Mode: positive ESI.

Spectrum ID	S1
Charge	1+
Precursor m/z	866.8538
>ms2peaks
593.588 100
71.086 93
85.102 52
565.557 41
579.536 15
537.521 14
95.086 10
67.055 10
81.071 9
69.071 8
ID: Tentative composition C55H112NO5+. Retention 721 s. Energy setting: 40.

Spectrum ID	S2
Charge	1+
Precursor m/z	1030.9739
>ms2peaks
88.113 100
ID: Tentative composition C66H128NO6+. A better scan would help confirm this. Retention 717 s. Energy setting: 40.

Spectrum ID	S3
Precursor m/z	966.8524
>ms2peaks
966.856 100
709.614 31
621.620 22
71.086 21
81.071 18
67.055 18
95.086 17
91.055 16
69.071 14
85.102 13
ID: Tentative composition C61H114NaO6+. Retention 716 s. Energy setting: 40.

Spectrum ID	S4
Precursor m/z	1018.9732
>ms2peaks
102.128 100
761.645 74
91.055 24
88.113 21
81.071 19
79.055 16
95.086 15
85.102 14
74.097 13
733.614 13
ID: Tentative composition C65H128NO6+. Retention 719 s. Energy setting: 40.
Peaks:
- 79.055: C6H7+
- 81.071: C6H9+
- 85.102: C6H13+
- 91.055: C7H7+
- 95.086: C7H11+

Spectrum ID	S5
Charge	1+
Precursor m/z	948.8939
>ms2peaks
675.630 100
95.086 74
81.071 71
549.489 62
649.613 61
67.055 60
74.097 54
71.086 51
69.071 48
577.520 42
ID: Composition C60H118NO6+; not identified further. Class: Glycerolipids. Retention 720 s. Energy setting: 40.
Peaks:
- 67.055: C5H7+
- 69.071: C5H9+
- 71.086: C5H11+
- 81.071: C6H9+
- 95.086: C7H11+

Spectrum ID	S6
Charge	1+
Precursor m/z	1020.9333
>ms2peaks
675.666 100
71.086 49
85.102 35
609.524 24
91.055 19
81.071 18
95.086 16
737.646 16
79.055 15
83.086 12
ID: Tentative composition C67H122NO5+. Another ion of the same compound would help confirm this. Retention 723 s. Energy setting: 40.
Peaks:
- 71.086: C5H11+
- 79.055: C6H7+
- 81.071: C6H9+
- 83.086: C6H11+
- 85.102: C6H13+
- 91.055: C7H7+
- 95.086: C7H11+

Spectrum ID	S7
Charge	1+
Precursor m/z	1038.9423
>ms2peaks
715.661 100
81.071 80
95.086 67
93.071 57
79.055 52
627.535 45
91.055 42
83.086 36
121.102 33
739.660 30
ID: Composition C67H124NO6+; not identified further. Class: Glycerolipids. Retention 721 s. Energy setting: 40.
Peaks:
- 79.055: C6H7+
- 81.071: C6H9+
- 83.086: C6H11+
- 91.055: C7H7+
- 93.071: C7H9+
- 95.086: C7H11+
- 121.102: C9H13+

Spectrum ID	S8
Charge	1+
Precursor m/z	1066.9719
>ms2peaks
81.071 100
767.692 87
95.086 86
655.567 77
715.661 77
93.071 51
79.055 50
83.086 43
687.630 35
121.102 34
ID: Tentative composition C69H128NO6+. A better scan would help confirm this. Retention 725 s. Energy setting: 40.
Peaks:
- 79.055: C6H7+
- 81.071: C6H9+
- 83.086: C6H11+
- 93.071: C7H9+
- 95.086: C7H11+
- 121.102: C9H13+

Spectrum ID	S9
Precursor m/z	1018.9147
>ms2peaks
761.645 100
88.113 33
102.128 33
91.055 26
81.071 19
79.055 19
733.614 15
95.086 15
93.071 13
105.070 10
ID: Tentative composition C67H120NO5+. Another ion of the same compound would help confirm this. Retention 720 s. Energy setting: 40.
Peaks:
- 79.055: C6H7+
- 81.071: C6H9+
- 88.113: C5H14N+
- 91.055: C7H7+
- 93.071: C7H9+
- 95.086: C7H11+
- 102.128: C6H16N+
- 105.070: C8H9+

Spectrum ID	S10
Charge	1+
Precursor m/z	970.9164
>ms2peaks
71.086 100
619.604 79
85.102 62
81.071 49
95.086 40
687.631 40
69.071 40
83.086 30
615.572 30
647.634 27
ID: Tentative composition C63H120NO5+. Another ion of the same compound would help confirm this. Retention 724 s. Energy setting: 40.
Peaks:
- 69.071: C5H9+
- 71.086: C5H11+
- 81.071: C6H9+
- 83.086: C6H11+
- 85.102: C6H13+
- 95.086: C7H11+
- 687.631: C45H83O4+

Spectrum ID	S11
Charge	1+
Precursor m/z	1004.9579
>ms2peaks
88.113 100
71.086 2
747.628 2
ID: Tentative composition C64H126NO6+. Retention 716 s. Energy setting: 40.

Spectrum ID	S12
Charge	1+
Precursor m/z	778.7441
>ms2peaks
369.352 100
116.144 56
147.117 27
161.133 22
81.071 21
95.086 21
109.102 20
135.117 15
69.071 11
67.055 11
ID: Composition C53H96NO2+; not identified further. Class: Steroids and steroid derivatives. Retention 722 s. Energy setting: 40.
Peaks:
- 67.055: C5H7+
- 69.071: C5H9+
- 81.071: C6H9+
- 95.086: C7H11+
- 109.102: C8H13+
- 135.117: C10H15+
- 147.117: C11H15+
- 161.133: C12H17+

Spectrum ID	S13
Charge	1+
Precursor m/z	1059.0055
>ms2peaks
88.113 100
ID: Tentative composition C68H132NO6+. Retention 724 s. Energy setting: 40.

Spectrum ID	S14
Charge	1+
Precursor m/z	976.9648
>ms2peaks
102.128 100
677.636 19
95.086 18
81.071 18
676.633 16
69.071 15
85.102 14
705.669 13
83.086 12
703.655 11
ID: Low-mass fragments fit 102.128 C6H16N+, 95.086 C7H11+, 85.102 C6H13+, 83.086 C6H11+, 81.071 C6H9+, 69.071 C5H9+. No confident formula. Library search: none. The spectrum may be mixed. Retention 721 s. Energy setting: 40.

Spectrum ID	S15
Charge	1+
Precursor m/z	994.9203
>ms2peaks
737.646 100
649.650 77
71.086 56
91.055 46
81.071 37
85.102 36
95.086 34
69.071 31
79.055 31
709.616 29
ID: Low-mass fragments fit 95.086 C7H11+, 91.055 C7H7+, 85.102 C6H13+, 81.071 C6H9+, 79.055 C6H7+, 71.086 C5H11+, 69.071 C5H9+. No confident formula. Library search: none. Retention 724 s. Energy setting: 40.

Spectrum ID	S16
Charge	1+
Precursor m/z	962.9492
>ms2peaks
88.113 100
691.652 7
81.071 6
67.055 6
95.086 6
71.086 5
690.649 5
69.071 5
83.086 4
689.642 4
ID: Low-mass fragments fit 95.086 C7H11+, 88.113 C5H14N+, 81.071 C6H9+, 71.086 C5H11+, 67.055 C5H7+. No confident formula. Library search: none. Retention 721 s. Energy setting: 40.

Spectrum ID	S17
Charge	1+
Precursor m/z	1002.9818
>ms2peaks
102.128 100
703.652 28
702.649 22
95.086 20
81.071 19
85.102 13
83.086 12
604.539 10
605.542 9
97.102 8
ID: Low-mass fragments fit 102.128 C6H16N+, 97.102 C7H13+, 95.086 C7H11+, 85.102 C6H13+, 83.086 C6H11+, 81.071 C6H9+. No confident formula. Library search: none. The spectrum may be mixed. Retention 720 s. Energy setting: 40.

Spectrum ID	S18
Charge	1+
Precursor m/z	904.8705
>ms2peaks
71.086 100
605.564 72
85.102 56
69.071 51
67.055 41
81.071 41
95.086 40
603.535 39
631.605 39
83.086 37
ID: Low-mass fragments fit 95.086 C7H11+, 85.102 C6H13+, 83.086 C6H11+, 81.071 C6H9+, 71.086 C5H11+, 69.071 C5H9+, 67.055 C5H7+. No confident formula. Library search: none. Retention 716 s. Energy setting: 40.

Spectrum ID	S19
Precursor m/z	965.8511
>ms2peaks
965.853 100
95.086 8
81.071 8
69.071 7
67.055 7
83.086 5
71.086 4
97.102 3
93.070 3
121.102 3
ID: Tentative composition C61H114NaO6+. Retention 718 s. Energy setting: 40.
Peaks:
- 67.055: C5H7+
- 69.071: C5H9+
- 71.086: C5H11+
- 81.071: C6H9+
- 83.086: C6H11+
- 93.070: C7H9+
- 95.086: C7H11+
- 97.102: C7H13+
- 121.102: C9H13+
- 965.853: C61H114NaO6+ precursor

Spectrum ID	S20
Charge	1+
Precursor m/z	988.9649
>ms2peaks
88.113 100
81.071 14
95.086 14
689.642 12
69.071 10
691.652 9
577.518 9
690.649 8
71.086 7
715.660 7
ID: Low-mass fragments fit 95.086 C7H11+, 88.113 C5H14N+, 81.071 C6H9+, 71.086 C5H11+, 69.071 C5H9+. No confident formula. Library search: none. The spectrum may be mixed. Retention 721 s. Energy setting: 40.

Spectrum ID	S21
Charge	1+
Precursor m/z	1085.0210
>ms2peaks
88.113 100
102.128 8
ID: Tentative composition C70H134NO6+. Retention 723 s. Energy setting: 40.

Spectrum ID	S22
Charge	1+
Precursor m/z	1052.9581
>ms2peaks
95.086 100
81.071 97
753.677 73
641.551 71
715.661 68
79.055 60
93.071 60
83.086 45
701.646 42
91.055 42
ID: Tentative composition C68H126NO6+. Retention 722 s. Energy setting: 40.
Peaks:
- 79.055: C6H7+
- 81.071: C6H9+
- 83.086: C6H11+
- 91.055: C7H7+
- 93.071: C7H9+
- 95.086: C7H11+

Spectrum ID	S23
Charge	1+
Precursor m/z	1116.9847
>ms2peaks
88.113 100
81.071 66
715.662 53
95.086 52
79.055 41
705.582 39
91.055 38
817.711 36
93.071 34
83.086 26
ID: Low-mass fragments fit 95.086 C7H11+, 93.071 C7H9+, 91.055 C7H7+, 88.113 C5H14N+, 83.086 C6H11+, 81.071 C6H9+, 79.055 C6H7+. No confident formula. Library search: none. Retention 722 s. Energy setting: 40.

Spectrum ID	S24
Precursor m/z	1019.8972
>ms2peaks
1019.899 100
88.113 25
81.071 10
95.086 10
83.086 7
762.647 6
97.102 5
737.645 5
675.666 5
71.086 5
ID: Composition C65H120NaO6+; not identified further. Class: Glycerolipids. Another ion of the same compound would help confirm this. Retention 723 s. Energy setting: 40.
Peaks:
- 71.086: C5H11+
- 81.071: C6H9+
- 83.086: C6H11+
- 95.086: C7H11+
- 97.102: C7H13+
- 675.666: C43H88NaO3+
- 737.645: C47H86NaO4+
- 1019.899: C65H120NaO6+ precursor

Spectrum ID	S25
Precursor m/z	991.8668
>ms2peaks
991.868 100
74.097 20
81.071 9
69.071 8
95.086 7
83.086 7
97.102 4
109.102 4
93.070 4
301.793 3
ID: Composition C63H116NaO6+; not identified further. Class: Glycerolipids. Another ion of the same compound would help confirm this. Retention 718 s. Energy setting: 40.
Peaks:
- 69.071: C5H9+
- 81.071: C6H9+
- 83.086: C6H11+
- 93.070: C7H9+
- 95.086: C7H11+
- 97.102: C7H13+
- 109.102: C8H13+
- 991.868: C63H116NaO6+ precursor

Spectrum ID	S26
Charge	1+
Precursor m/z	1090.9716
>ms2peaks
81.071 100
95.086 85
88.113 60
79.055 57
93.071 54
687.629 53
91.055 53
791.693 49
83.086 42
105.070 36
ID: Tentative composition C69H129NNaO6+. Another ion of the same compound would help confirm this. Retention 721 s. Energy setting: 40.
Peaks:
- 79.055: C6H7+
- 81.071: C6H9+
- 83.086: C6H11+
- 88.113: C5H14N+
- 91.055: C7H7+
- 93.071: C7H9+
- 95.086: C7H11+
- 105.070: C8H9+
- 687.629: C43H84NaO4+
- 791.693: C51H92NaO4+

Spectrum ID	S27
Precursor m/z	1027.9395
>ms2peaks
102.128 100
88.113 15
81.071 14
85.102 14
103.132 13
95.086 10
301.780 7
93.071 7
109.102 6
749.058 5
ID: Low-mass fragments fit 109.102 C8H13+, 102.128 C6H16N+, 95.086 C7H11+, 93.071 C7H9+, 88.113 C5H14N+, 85.102 C6H13+, 81.071 C6H9+. No confident formula. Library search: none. Retention 717 s. Energy setting: 40.

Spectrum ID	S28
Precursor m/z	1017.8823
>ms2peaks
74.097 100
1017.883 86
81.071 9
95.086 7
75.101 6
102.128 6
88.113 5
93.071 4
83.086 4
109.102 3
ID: Composition C65H118NaO6+; not identified further. Another ion of the same compound would help confirm this. Much of the strong signal is not assigned to this ion. Retention 718 s. Energy setting: 40.

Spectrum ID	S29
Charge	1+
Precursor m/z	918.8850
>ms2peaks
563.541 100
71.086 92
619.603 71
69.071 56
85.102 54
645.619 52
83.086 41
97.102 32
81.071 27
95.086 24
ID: Composition C59H116NO5+; not identified further. Class: Glycerolipids. Retention 720 s. Energy setting: 40.
Peaks:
- 69.071: C5H9+
- 71.086: C5H11+
- 81.071: C6H9+
- 83.086: C6H11+
- 85.102: C6H13+
- 95.086: C7H11+
- 97.102: C7H13+

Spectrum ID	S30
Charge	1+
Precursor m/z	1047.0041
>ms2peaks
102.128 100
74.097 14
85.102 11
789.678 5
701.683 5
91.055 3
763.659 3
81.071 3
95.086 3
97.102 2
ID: Low-mass fragments fit 102.128 C6H16N+, 85.102 C6H13+, 74.097 C4H12N+. No confident formula. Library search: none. Retention 724 s. Energy setting: 40.

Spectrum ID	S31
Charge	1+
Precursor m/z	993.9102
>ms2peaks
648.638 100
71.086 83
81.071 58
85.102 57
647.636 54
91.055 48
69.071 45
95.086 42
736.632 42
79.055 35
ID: Low-mass fragments fit 95.086 C7H11+, 91.055 C7H7+, 85.102 C6H13+, 81.071 C6H9+, 79.055 C6H7+, 71.086 C5H11+, 69.071 C5H9+. No confident formula. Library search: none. Retention 715 s. Energy setting: 40.

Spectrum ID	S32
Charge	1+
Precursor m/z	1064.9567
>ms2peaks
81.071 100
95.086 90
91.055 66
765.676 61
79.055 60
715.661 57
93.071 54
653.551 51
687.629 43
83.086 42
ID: Tentative composition C67H127NNaO6+. Another ion of the same compound would help confirm this. Retention 720 s. Energy setting: 40.
Peaks:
- 79.055: C6H7+
- 81.071: C6H9+
- 83.086: C6H11+
- 91.055: C7H7+
- 93.071: C7H9+
- 95.086: C7H11+
- 653.551: C41H74NaO4+
- 687.629: C43H84NaO4+
- 715.661: C45H88NaO4+
- 765.676: C49H90NaO4+

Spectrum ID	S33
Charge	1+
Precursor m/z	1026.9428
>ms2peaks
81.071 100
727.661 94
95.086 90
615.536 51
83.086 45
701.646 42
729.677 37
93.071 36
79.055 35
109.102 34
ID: Tentative composition C66H124NO6+. Retention 722 s. Energy setting: 40.
Peaks:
- 79.055: C6H7+
- 81.071: C6H9+
- 83.086: C6H11+
- 93.071: C7H9+
- 95.086: C7H11+
- 109.102: C8H13+

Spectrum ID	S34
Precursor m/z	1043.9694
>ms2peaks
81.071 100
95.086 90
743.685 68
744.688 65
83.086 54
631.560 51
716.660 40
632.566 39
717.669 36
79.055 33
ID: Tentative composition C66H127N2O6+. Another ion of the same compound would help confirm this. Retention 724 s. Energy setting: 40.
Peaks:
- 79.055: C6H7+
- 81.071: C6H9+
- 83.086: C6H11+
- 95.086: C7H11+
- 631.560: C40H73NO4+•
- 632.566: C40H74NO4+
- 716.660: C46H86NO4+
- 717.669: C46H87NO4+•
- 743.685: C48H89NO4+•

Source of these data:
Species: Homo sapiens; Rickettsia parkeri
MS platform: Thermo Q Exactive HF hybrid Orbitrap
Strain: A549
Time: 4 days
Treatment: Rickettsia parkeri infection
Material: A549 cells
Data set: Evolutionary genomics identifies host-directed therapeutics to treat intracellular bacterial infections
